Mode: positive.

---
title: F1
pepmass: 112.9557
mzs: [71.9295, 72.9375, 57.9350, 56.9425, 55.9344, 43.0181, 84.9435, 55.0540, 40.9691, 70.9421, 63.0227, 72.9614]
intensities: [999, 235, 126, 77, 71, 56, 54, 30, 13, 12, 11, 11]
Likely inorganic or metal-containing ion. tR 33.1 min.

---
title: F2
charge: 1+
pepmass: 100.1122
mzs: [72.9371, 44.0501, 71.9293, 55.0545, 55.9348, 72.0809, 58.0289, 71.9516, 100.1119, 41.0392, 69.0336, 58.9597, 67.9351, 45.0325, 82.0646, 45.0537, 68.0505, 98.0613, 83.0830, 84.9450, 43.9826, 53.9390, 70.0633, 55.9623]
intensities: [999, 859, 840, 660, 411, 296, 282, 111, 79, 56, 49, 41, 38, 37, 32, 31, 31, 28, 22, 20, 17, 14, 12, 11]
Likely formula C6H13N ([M+H]+, ion C6H14N+). Some main peaks are unassigned, so the spectrum may be mixed. tR 33.1 min.

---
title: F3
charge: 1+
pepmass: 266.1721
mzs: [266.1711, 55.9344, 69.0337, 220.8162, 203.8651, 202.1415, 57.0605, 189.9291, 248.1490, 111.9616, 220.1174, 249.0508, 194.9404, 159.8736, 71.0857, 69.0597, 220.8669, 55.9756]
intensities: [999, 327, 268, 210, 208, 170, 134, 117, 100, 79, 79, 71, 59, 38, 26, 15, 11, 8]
Composition C13H25NNaO3+; not identified further. Another ion of the same compound would help confirm this. tR 33.3 min.

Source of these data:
Sample origin: Homo sapiens
Acquired on: 6545 Q-TOF LC/MS
Dataset: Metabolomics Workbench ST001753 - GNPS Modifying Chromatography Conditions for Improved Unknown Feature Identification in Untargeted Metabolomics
